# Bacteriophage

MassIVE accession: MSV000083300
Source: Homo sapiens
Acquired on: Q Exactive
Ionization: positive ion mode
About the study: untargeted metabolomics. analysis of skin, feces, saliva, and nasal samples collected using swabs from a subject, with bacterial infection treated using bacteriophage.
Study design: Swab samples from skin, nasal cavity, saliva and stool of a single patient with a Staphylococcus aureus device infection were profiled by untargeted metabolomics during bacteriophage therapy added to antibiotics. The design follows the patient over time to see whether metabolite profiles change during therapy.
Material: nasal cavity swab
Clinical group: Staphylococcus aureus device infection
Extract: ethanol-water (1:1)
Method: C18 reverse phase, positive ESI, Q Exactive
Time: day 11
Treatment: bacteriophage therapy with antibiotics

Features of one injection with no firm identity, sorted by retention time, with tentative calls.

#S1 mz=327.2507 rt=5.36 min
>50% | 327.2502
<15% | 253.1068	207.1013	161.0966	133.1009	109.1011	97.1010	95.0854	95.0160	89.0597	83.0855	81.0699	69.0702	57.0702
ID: By mass alone: 109.1011 C8H13+, 97.1010 C7H13+, 95.0854 C7H11+, 89.0597 C4H9O2+, 83.0855 C6H11+, 81.0699 C6H9+, 69.0702 C5H9+, 57.0702 C4H9+. Often a marker: 89.0597 (polyethylene glycol unit); isomers are possible. No formula scored well. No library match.

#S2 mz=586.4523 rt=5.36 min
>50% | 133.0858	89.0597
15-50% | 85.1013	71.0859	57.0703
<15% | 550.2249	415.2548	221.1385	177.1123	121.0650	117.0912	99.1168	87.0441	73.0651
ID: [M+NH4]+ of C29H60O10; a weak lead is CCCCCCCCCCCOCCOCCOCCOCCOCCOCCOCCOCCOCCO or something close to it. Likely class: Organooxygen compounds.
Ranked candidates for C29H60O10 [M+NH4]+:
- CCCCCCCCCCCOCCOCCOCCOCCOCCOCCOCCOCCOCCO 0.60
- not listed 0.40
Peaks:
- 415.2548 C18H39O10+
- 221.1385 C10H21O5+
- 177.1123 C8H17O4+
- 133.0858 C6H13O3+
- 121.0650 C8H9O+
- 117.0912 C6H13O2+
- 99.1168 C7H15+
- 89.0597 C4H9O2+
- 87.0441 C4H7O2+
- 85.1013 C6H13+
- 73.0651 C4H9O+
- 71.0859 C5H11+
- 57.0703 C4H9+

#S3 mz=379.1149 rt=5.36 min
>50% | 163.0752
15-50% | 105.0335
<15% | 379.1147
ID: Tentative composition C20H20NaO6+. Likely class: Benzene and substituted derivatives.
Peaks:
- 379.1147 C20H20NaO6+ precursor
- 163.0752 C10H11O2+
- 105.0335 C7H5O+

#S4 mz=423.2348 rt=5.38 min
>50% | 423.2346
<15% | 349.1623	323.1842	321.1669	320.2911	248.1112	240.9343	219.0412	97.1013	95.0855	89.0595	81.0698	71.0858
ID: Ion C21H36NaO7+, likely [M+Na]+ of C21H36O7; structure open.
Peaks:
- 423.2346 C21H36NaO7+ precursor
- 349.1623 C17H26NaO6+
- 323.1842 C18H27O5+
- 321.1669 C16H26NaO5+
- 97.1013 C7H13+
- 95.0855 C7H11+
- 89.0595 C4H9O2+
- 81.0698 C6H9+
- 71.0858 C5H11+

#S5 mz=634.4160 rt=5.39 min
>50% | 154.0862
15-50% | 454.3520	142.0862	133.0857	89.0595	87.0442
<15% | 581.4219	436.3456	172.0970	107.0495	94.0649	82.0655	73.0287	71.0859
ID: Mass differences fit C6H12O6 to 454.3520. Candidate ion formulas, none certain: C32H60NO11+ 0.62. Assuming C32H60NO11+: fragments: 454.3520 C26H48NO5+, 172.0970 C8H14NO3+, 154.0862 C8H12NO2+, 133.0857 C6H13O3+, 107.0495 C7H7O+, 89.0595 C4H9O2+, 87.0442 C4H7O2+, 73.0287 C3H5O2+, 71.0859 C5H11+. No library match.

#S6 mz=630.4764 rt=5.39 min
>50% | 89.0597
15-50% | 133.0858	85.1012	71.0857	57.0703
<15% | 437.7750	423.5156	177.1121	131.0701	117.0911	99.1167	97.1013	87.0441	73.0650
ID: [M+NH4]+ of C31H64O11; a weak lead is CCCCCCCCCCCOCCOCCOCCOCCOCCOCCOCCOCCOCCOCCO or something close to it. Likely class: Organooxygen compounds.
Ranked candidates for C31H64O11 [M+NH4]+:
- CCCCCCCCCCCOCCOCCOCCOCCOCCOCCOCCOCCOCCOCCO 0.60
- not listed 0.40
Peaks:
- 177.1121 C8H17O4+
- 133.0858 C6H13O3+
- 117.0911 C6H13O2+
- 99.1167 C7H15+
- 97.1013 C7H13+
- 89.0597 C4H9O2+
- 87.0441 C4H7O2+
- 85.1012 C6H13+
- 73.0650 C4H9O+
- 71.0857 C5H11+
- 57.0703 C4H9+

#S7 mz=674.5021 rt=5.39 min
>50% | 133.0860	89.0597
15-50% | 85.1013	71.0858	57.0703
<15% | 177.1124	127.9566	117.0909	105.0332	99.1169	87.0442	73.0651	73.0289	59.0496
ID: [M+NH4]+ of C33H68O12; a weak lead is CCCCCCCCCCCOCCOCCOCCOCCOCCOCCOCCOCCOCCOCCOCCO or something close to it.
Ranked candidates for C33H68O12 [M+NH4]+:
- CCCCCCCCCCCOCCOCCOCCOCCOCCOCCOCCOCCOCCOCCOCCO 0.66
- not listed 0.34
Peaks:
- 177.1124 C8H17O4+
- 133.0860 C6H13O3+
- 117.0909 C6H13O2+
- 105.0332 C7H5O+
- 99.1169 C7H15+
- 89.0597 C4H9O2+
- 87.0442 C4H7O2+
- 85.1013 C6H13+
- 73.0651 C4H9O+
- 73.0289 C3H5O2+
- 71.0858 C5H11+
- 59.0496 C3H7O+
- 57.0703 C4H9+

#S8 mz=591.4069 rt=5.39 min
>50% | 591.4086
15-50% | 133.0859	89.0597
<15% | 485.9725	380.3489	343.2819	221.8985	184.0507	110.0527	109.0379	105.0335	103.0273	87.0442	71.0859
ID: [M+Na]+ of C29H60O10; a weak lead is CCCCCCCCCCCOCCOCCOCCOCCOCCOCCOCCOCCOCCO or something close to it. Likely class: Organooxygen compounds. This ion alone may not settle the call.
Peaks:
- 591.4086 C29H60NaO10+ precursor
- 133.0859 C6H13O3+
- 105.0335 C7H5O+
- 89.0597 C4H9O2+
- 87.0442 C4H7O2+
- 71.0859 C5H11+

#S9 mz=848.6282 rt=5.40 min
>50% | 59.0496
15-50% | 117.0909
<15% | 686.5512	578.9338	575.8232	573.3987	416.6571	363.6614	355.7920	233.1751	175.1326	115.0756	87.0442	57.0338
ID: Likely CC(O)COC(C)COC(C)COC(C)COC(C)COC(C)COC(C)COC(C)COC(C)COC(C)COC(C)COC(C)COC(C)COC(C)CO (C42H86O15, [M+NH4]+). Likely class: Organooxygen compounds.
Ranked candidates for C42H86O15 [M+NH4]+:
- CC(O)COC(C)COC(C)COC(C)COC(C)COC(C)COC(C)COC(C)COC(C)COC(C)COC(C)COC(C)COC(C)COC(C)CO 0.79
- not listed 0.21
Peaks:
- 233.1751 C12H25O4+
- 175.1326 C9H19O3+
- 117.0909 C6H13O2+
- 115.0756 C6H11O2+
- 87.0442 C4H7O2+
- 59.0496 C3H7O+
- 57.0338 C3H5O+

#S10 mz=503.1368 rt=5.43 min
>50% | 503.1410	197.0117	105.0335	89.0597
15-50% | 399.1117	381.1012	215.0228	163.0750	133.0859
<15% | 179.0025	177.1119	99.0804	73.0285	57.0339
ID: By mass alone: 133.0859 C6H13O3+, 99.0804 C6H11O+, 89.0597 C4H9O2+, 73.0285 C3H5O2+, 57.0339 C3H5O+. Often a marker: 133.0859 (polyethylene glycol unit), 89.0597 (polyethylene glycol unit); isomers are possible. Candidate ion formulas, none certain: C25H27O9S+ 0.43. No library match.

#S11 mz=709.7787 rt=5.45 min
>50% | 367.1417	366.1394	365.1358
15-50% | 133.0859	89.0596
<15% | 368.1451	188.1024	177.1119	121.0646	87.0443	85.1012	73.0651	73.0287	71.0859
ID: By mass alone: 133.0859 C6H13O3+, 121.0646 C8H9O+, 89.0596 C4H9O2+, 87.0443 C4H7O2+, 85.1012 C6H13+, 73.0287 C3H5O2+, 71.0859 C5H11+. Often a marker: 133.0859 (polyethylene glycol unit), 89.0596 (polyethylene glycol unit); isomers are possible. No formula scored well. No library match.

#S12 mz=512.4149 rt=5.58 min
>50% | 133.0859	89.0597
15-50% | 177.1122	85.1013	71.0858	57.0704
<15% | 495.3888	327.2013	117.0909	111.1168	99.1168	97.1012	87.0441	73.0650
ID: [M+NH4]+ of C26H54O8; a weak lead is Dodecylheptaglycol, CCCCCCCCCCCCOCCOCCOCCOCCOCCOCCOCCO or something close to it. Likely class: Organooxygen compounds.
Ranked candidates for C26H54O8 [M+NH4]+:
- Dodecylheptaglycol, CCCCCCCCCCCCOCCOCCOCCOCCOCCOCCOCCO 0.54
- not listed 0.46
Peaks:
- 495.3888 C26H55O8+
- 327.2013 C14H31O8+
- 177.1122 C8H17O4+
- 133.0859 C6H13O3+
- 117.0909 C6H13O2+
- 111.1168 C8H15+
- 99.1168 C7H15+
- 97.1012 C7H13+
- 89.0597 C4H9O2+
- 87.0441 C4H7O2+
- 85.1013 C6H13+
- 73.0650 C4H9O+
- 71.0858 C5H11+
- 57.0704 C4H9+

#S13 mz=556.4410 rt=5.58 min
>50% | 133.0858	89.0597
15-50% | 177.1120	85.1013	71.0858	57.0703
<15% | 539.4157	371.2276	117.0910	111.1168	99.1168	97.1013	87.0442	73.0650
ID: Likely Octaethylene glycol monododecyl ether, CCCCCCCCCCCCOCCOCCOCCOCCOCCOCCOCCOCCO or a close isomer (C28H58O9, [M+NH4]+). Likely class: Organooxygen compounds.
Ranked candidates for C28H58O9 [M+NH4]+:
- Octaethylene glycol monododecyl ether, CCCCCCCCCCCCOCCOCCOCCOCCOCCOCCOCCOCCO 0.74
- not listed 0.26
Peaks:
- 539.4157 C28H59O9+
- 371.2276 C16H35O9+
- 177.1120 C8H17O4+
- 133.0858 C6H13O3+
- 117.0910 C6H13O2+
- 111.1168 C8H15+
- 99.1168 C7H15+
- 97.1013 C7H13+
- 89.0597 C4H9O2+
- 87.0442 C4H7O2+
- 85.1013 C6H13+
- 73.0650 C4H9O+
- 71.0858 C5H11+
- 57.0703 C4H9+

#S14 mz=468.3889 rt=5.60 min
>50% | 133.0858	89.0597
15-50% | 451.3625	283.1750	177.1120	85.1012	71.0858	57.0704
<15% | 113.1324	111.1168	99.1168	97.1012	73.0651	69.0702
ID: [M+NH4]+ of C24H50O7; a weak lead is Hexaethylene glycol monododecyl ether, CCCCCCCCCCCCOCCOCCOCCOCCOCCOCCO or something close to it. Likely class: Organooxygen compounds.
Ranked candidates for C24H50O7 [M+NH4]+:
- Hexaethylene glycol monododecyl ether, CCCCCCCCCCCCOCCOCCOCCOCCOCCOCCO 0.57
- not listed 0.43
Peaks:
- 451.3625 C24H51O7+
- 283.1750 C12H27O7+
- 111.1168 C8H15+
- 99.1168 C7H15+
- 97.1012 C7H13+
- 85.1012 C6H13+
- 73.0651 C4H9O+
- 71.0858 C5H11+
- 57.0704 C4H9+

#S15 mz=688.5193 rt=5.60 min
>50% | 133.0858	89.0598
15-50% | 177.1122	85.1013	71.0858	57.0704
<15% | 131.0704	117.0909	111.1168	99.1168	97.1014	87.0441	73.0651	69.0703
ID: [M+NH4]+ of C34H70O12; a weak lead is CCCCCCCCCCCCOCCOCCOCCOCCOCCOCCOCCOCCOCCOCCOCCO or something close to it. Likely class: Organooxygen compounds.
Ranked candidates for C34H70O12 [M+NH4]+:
- CCCCCCCCCCCCOCCOCCOCCOCCOCCOCCOCCOCCOCCOCCOCCO 0.57
- not listed 0.43
Peaks:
- 177.1122 C8H17O4+
- 133.0858 C6H13O3+
- 117.0909 C6H13O2+
- 99.1168 C7H15+
- 89.0598 C4H9O2+
- 87.0441 C4H7O2+
- 85.1013 C6H13+
- 73.0651 C4H9O+
- 71.0858 C5H11+
- 69.0703 C5H9+
- 57.0704 C4H9+
